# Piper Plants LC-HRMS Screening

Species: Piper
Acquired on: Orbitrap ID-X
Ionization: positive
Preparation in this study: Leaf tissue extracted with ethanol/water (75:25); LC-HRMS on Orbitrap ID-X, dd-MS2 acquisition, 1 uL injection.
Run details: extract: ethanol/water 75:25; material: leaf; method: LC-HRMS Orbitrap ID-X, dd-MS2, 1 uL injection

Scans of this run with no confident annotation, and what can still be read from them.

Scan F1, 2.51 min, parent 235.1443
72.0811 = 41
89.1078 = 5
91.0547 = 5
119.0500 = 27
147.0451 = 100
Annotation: Ion formula probably C13H19N2O2+. This scan alone may not settle the call.

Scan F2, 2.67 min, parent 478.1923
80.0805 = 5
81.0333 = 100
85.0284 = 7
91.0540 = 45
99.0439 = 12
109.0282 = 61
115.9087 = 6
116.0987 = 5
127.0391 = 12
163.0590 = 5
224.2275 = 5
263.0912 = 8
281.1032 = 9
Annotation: Likely O=C(Cc1ccccc1)OCC1OC(OC2OC(CO)C(O)C(O)C2O)C(O)C(O)C1O or a close isomer (C20H28O12, [M+NH4]+). (p = 0.77).
Assigned peaks: 81.0333 C5H5O+; 85.0284 C4H5O2+; 91.0540 C7H7+; 99.0439 C5H7O2+; 109.0282 C6H5O2+; 127.0391 C6H7O3+; 163.0590 C6H11O5+
Ranked candidates for C20H28O12 [M+NH4]+: O=C(Cc1ccccc1)OCC1OC(OC2OC(CO)C(O)C(O)C2O)C(O)C(O)C1O (7%); O=C(Cc1ccccc1)OCC1OC(OC2(CO)OC(CO)C(O)C2O)C(O)C(O)C1O (5%); something else (88%)

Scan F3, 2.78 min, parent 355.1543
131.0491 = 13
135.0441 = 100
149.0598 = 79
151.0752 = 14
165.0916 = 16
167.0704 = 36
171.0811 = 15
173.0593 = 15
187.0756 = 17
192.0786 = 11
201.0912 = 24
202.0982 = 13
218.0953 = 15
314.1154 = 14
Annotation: C21H23O5+; most likely C21H22O5 as [M+H]+. No structure assigned. (p = 0.74).
Assigned peaks: 131.0491 C9H7O+; 135.0441 C8H7O2+; 149.0598 C9H9O2+; 151.0752 C9H11O2+; 165.0916 C10H13O2+; 167.0704 C9H11O3+; 171.0811 C12H11O+; 173.0593 C11H9O2+; 187.0756 C12H11O2+; 192.0786 C11H12O3+•; 201.0912 C13H13O2+; 202.0982 C13H14O2+•; 314.1154 C18H18O5+•

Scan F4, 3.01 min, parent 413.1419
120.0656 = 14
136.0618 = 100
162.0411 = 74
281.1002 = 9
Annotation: Likely N6-Threonylcarbamoyladenosine, CC(O)C(NC(=O)Nc1ncnc2c1ncn2C1OC(CO)C(O)C1O)C(=O)O (C15H20N6O8, [M+H]+). Class: Purine nucleosides. (p = 0.76).
Assigned peaks: 120.0656 C4H10NO3+ (piece *NC(C(=O)O)C(C)O); 136.0618 C5H6N5+ protonated adenine; 162.0411 C6H4N5O+
Ranked candidates for C15H20N6O8 [M+H]+: N6-Threonylcarbamoyladenosine, CC(O)C(NC(=O)Nc1ncnc2c1ncn2C1OC(CO)C(O)C1O)C(=O)O (76%); something else (24%)

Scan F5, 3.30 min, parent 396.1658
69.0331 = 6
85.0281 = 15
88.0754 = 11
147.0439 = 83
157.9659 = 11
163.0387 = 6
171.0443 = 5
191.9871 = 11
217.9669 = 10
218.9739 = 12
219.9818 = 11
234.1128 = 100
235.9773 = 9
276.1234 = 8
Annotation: C19H26NO8+; most likely C19H25NO8 as [M+H]+. No structure assigned. (p = 0.83).
Assigned peaks: 69.0331 C4H5O+; 85.0281 C4H5O2+; 88.0754 C4H10NO+; 147.0439 C9H7O2+; 163.0387 C9H7O3+; 171.0443 C11H7O2+; 234.1128 C13H16NO3+; 276.1234 C15H18NO4+

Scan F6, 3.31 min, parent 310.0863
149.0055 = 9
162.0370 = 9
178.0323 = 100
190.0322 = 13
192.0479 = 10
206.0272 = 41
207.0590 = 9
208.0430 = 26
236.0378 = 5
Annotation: C13H16N3O4S+; most likely C13H15N3O4S as [M+H]+. No structure assigned. (p = 0.76).
Assigned peaks: 149.0055 C8H5OS+; 162.0370 C9H8NS+; 178.0323 C9H8NOS+; 190.0322 C10H8NOS+; 192.0479 C10H10NOS+; 206.0272 C10H8NO2S+; 207.0590 C10H11N2OS+; 208.0430 C10H10NO2S+; 236.0378 C11H10NO3S+ (loss of C2H6N2O)

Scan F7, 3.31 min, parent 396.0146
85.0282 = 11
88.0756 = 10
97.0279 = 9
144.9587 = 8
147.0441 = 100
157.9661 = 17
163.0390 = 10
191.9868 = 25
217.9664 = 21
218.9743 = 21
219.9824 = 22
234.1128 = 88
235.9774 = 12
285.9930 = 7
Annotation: Losses from the precursor: C6H8O6 to 219.9824. By mass alone: 97.0279 C5H5O2+, 88.0756 C4H10NO+, 85.0282 C4H5O2+. No formula scored well. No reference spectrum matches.

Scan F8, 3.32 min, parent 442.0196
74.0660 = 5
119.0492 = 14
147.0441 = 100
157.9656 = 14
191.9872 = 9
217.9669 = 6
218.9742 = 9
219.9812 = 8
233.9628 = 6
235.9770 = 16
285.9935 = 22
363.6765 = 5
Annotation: Ranked ion formulas (unconfirmed): C15H12N3O11S+ (score 0.11, explains 90%). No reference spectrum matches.

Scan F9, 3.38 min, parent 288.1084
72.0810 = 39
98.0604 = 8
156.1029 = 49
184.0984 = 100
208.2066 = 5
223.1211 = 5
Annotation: Ion formula probably C12H18NO7+. This ion alone may not settle the call.

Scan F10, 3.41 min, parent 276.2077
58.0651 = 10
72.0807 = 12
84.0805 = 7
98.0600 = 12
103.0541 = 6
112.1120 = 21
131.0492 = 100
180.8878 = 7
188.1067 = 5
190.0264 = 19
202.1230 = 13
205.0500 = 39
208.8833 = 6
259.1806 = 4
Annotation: C16H26N3O+; most likely C16H25N3O as [M+H]+. No structure assigned. (p = 0.76).
Assigned peaks: 58.0651 C3H8N+; 72.0807 C4H10N+; 84.0805 C5H10N+; 98.0600 C5H8NO+; 103.0541 C8H7+; 112.1120 C7H14N+; 131.0492 C9H7O+; 188.1067 C12H14NO+ (loss of C4H12N2); 202.1230 C13H16NO+ (loss of C3H10N2); 259.1806 C16H23N2O+ (loss of NH3)
Ranked candidates for C16H25N3O [M+H]+: N-[4-(3-aminopropylamino)butyl]-3-phenylprop-2-enamide, NCCCNCCCCNC(=O)C=Cc1ccccc1 (in silico) (13%); Cinnamic acid acylated spermidine, NCCCCNCCCNC(=O)C=Cc1ccccc1 (11%); something else (76%)

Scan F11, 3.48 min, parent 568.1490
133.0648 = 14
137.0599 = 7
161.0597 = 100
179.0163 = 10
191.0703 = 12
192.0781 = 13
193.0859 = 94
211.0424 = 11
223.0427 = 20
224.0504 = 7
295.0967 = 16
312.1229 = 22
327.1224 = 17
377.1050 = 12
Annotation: Ranked ion formulas (unconfirmed): C25H30NO12S+ (score 0.85, explains 100%). Assuming C25H30NO12S+: main product ions: 377.1050 C19H21O6S+, 327.1224 C19H19O5+, 312.1229 C18H18NO4+, 295.0967 C18H15O4+, 223.0427 C11H11O3S+, 211.0424 C10H11O3S+, 193.0859 C11H13O3+, 191.0703 C11H11O3+, 179.0163 C9H7O2S+, 161.0597 C10H9O2+, 137.0599 C8H9O2+, 133.0648 C9H9O+. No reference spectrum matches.

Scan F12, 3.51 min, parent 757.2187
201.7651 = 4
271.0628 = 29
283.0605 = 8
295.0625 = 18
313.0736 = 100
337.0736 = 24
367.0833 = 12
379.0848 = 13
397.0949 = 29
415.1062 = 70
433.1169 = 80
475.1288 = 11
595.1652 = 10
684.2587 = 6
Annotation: Composition C33H41O20+; not identified further. This scan alone may not settle the call.

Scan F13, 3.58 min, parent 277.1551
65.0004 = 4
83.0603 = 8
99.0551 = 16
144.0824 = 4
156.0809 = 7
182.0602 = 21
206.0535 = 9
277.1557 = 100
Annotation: By mass alone: 156.0809 C11H10N+, 99.0551 C4H7N2O+, 83.0603 C4H7N2+. No formula scored well. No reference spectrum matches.

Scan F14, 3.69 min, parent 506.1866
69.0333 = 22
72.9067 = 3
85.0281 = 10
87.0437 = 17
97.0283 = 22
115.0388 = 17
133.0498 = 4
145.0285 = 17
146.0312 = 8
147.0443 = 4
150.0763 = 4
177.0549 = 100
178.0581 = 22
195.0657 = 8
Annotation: Likely COc1cc(C=CC(=O)O)ccc1OC1OC(CO)C(O)C(O)C1OC1OCC(O)(CO)C1O or a close isomer (C21H28O13, [M+NH4]+). (p = 0.85).
Assigned peaks: 69.0333 C4H5O+; 85.0281 C4H5O2+; 87.0437 C4H7O2+; 97.0283 C5H5O2+; 115.0388 C5H7O3+; 133.0498 C5H9O4+; 145.0285 C9H5O2+; 177.0549 C10H9O3+; 195.0657 C10H11O4+
Ranked candidates for C21H28O13 [M+NH4]+: COc1cc(C=CC(=O)O)ccc1OC1OC(CO)C(O)C(O)C1OC1OCC(O)(CO)C1O (23%); something else (77%)

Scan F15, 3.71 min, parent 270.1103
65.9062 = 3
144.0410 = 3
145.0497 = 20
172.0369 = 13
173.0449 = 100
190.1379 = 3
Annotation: C14H17NNaO3+; most likely C14H17NO3 as [M+Na]+. No structure assigned. This ion alone may not settle the call. (p = 0.80).
Assigned peaks: 145.0497 C7H8NNaO+•; 172.0369 C8H7NNaO2+ (loss of C6H10O); 173.0449 C8H8NNaO2+•

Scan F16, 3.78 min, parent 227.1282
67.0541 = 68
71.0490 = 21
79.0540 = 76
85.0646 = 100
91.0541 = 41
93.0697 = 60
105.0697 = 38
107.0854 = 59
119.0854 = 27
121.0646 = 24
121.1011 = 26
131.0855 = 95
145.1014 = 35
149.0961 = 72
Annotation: Likely 12-hydroxyjasmonic acid, O=C(O)CC1CCC(=O)C1CC=CCCO (C12H18O4, [M+H]+). Class: Fatty Acyls. (p = 0.85).
Assigned peaks: 67.0541 C5H7+; 71.0490 C4H7O+ (piece *C=CCCO); 79.0540 C6H7+; 85.0646 C5H9O+ (piece *CC=CCCO); 91.0541 C7H7+; 93.0697 C7H9+; 105.0697 C8H9+; 107.0854 C8H11+; 119.0854 C9H11+; 121.0646 C8H9O+; 121.1011 C9H13+; 131.0855 C10H11+ (loss of C2H8O4); 145.1014 C11H13+ (loss of CH6O4); 149.0961 C10H13O+ (loss of C2H6O3)
Ranked candidates for C12H18O4 [M+H]+: 12-hydroxyjasmonic acid, O=C(O)CC1CCC(=O)C1CC=CCCO (85%); 5-[2-(5-acetyloxolan-2-yl)ethyl]oxolan-2-one, CC(=O)C1CCC(CCC2CCC(=O)O2)O1 (3%); something else (12%)

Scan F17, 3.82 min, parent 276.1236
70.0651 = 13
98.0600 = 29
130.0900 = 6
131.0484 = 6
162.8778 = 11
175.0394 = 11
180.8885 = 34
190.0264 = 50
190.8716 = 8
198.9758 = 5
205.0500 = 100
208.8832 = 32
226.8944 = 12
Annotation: Tentatively COc1cc2c(cc1C=CC(=O)N1CCCC1)OCO2 or a related isomer (C15H17NO4, [M+H]+). (p = 0.50).
Assigned peaks: 70.0651 C4H8N+; 98.0600 C5H8NO+; 131.0484 C9H7O+; 175.0394 C10H7O3+; 190.0264 C10H6O4+•; 205.0500 C11H9O4+ (loss of C4H9N)
Ranked candidates for C15H17NO4 [M+H]+: COc1cc2c(cc1C=CC(=O)N1CCCC1)OCO2 (20%); COc1cc(C=CC(=O)N2CCCC2)cc2c1OCO2 (5%); something else (75%)

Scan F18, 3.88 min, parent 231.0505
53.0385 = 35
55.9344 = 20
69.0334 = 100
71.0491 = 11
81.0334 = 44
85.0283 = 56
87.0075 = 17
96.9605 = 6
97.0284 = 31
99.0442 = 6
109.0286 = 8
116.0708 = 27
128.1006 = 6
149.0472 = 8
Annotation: Ion formula probably C9H11O7+. (p = 0.65).
Assigned peaks: 53.0385 C4H5+; 69.0334 C4H5O+; 71.0491 C4H7O+; 81.0334 C5H5O+; 85.0283 C4H5O2+; 87.0075 C3H3O3+; 97.0284 C5H5O2+; 99.0442 C5H7O2+; 109.0286 C6H5O2+
Ranked candidates for C9H14O9 [M+H-2H2O]+: O=C(O)CC(=O)OCC1OC(O)C(O)C(O)C1O (14%); something else (86%)

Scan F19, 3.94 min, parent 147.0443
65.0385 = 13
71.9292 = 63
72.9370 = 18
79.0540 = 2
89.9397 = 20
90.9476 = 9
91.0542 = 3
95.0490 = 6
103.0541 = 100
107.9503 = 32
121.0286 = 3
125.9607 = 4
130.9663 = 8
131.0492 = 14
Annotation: Ion formula probably C9H7O2+. Much of the strong signal is not assigned to this ion.

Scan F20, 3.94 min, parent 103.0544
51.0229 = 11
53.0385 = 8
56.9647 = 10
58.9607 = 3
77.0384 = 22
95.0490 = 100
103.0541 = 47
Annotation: Composition C8H7+; not identified further. Much of the strong signal is not assigned to this ion.

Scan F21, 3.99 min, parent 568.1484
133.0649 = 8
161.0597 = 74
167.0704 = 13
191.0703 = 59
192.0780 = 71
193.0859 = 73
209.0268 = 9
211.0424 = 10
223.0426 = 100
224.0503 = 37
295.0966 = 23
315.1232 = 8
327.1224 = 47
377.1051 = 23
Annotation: Ranked ion formulas (unconfirmed): C25H30NO12S+ (score 0.83, explains 100%). Assuming C25H30NO12S+: main product ions: 377.1051 C19H21O6S+, 327.1224 C19H19O5+, 315.1232 C18H19O5+, 295.0966 C18H15O4+, 223.0426 C11H11O3S+, 211.0424 C10H11O3S+, 209.0268 C10H9O3S+, 193.0859 C11H13O3+, 191.0703 C11H11O3+, 167.0704 C9H11O3+, 161.0597 C10H9O2+, 133.0649 C9H9O+. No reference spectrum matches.

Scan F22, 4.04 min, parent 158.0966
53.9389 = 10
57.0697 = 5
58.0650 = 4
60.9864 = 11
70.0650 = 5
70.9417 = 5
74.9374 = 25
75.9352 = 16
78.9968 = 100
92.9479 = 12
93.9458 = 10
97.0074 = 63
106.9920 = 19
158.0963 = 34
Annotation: Ion formula probably C11H12N+. This spectrum alone may not be enough to confirm it. Much of the strong signal is not assigned to this ion.

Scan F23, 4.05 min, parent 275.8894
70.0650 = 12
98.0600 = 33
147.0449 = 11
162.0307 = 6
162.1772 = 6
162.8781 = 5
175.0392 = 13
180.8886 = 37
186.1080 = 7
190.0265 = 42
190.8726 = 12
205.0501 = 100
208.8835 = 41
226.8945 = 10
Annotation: By mass alone: 70.0650 C4H8N+. No formula scored well. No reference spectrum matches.

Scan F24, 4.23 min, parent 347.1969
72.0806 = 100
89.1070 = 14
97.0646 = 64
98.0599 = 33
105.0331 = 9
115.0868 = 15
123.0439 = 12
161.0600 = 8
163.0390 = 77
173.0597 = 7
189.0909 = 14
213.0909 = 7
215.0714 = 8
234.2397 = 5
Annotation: C19H27N2O4+; most likely C19H26N2O4 as [M+H]+. No structure assigned. (p = 0.88).
Assigned peaks: 72.0806 C4H10N+; 89.1070 C4H13N2+; 97.0646 C6H9O+; 98.0599 C5H8NO+; 105.0331 C7H5O+; 115.0868 C5H11N2O+; 123.0439 C7H7O2+; 161.0600 C10H9O2+; 163.0390 C9H7O3+; 173.0597 C11H9O2+; 189.0909 C12H13O2+; 213.0909 C14H13O2+

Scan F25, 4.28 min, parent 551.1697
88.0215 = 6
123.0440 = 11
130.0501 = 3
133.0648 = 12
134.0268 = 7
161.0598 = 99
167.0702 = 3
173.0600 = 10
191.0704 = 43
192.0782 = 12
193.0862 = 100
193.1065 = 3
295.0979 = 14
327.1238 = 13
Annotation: By mass alone: 123.0440 C7H7O2+. Ranked ion formulas (unconfirmed): C25H31N2O10S+ (score 0.27, explains 90%). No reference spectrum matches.

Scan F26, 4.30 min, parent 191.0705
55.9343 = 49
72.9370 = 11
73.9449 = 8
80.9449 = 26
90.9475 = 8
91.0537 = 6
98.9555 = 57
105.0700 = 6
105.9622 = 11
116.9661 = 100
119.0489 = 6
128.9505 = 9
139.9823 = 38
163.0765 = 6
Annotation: Ion formula probably C11H11O3+. Much of the strong signal is not assigned to this ion.

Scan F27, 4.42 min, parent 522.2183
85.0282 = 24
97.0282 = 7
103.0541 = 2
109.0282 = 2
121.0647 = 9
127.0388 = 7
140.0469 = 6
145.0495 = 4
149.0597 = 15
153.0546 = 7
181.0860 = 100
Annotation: Tentatively C=CCc1cc(OC)c(OC2OC(CO)C(O)C(O)C2O)c(OC2OC(CO)C(O)C(O)C2O)c1 or a related isomer (C22H32O13, [M+NH4]+). Class: Organooxygen compounds. (p = 0.51).
Assigned peaks: 85.0282 C4H5O2+; 97.0282 C5H5O2+; 121.0647 C8H9O+; 127.0388 C6H7O3+; 145.0495 C6H9O4+; 149.0597 C9H9O2+; 153.0546 C8H9O3+; 181.0860 C10H13O3+

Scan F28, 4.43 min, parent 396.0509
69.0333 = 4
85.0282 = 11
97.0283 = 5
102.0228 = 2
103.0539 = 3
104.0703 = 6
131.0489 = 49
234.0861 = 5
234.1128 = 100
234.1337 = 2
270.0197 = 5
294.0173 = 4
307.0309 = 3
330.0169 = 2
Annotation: By mass alone: 104.0703 C4H10NO2+, 97.0283 C5H5O2+, 85.0282 C4H5O2+. Ranked ion formulas (unconfirmed): C15H16N3O6P2+ (score 0.11, explains 87%). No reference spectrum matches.

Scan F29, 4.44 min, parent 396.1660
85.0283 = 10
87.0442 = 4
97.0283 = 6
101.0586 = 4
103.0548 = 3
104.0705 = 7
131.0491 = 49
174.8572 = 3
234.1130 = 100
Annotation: Ion formula probably C19H26NO8+. (p = 0.74).
Assigned peaks: 85.0283 C4H5O2+; 97.0283 C5H5O2+; 101.0586 C5H9O2+; 104.0705 C4H10NO2+; 131.0491 C9H7O+; 234.1130 C13H16NO3+
Ranked candidates for C19H25NO8 [M+H]+: (beta-glucosyl)-O-mycofactocinone, CC1(C)C(=O)C(=O)NC1Cc1ccc(OC2OC(CO)C(O)C(O)C2O)cc1 (14%); something else (86%)
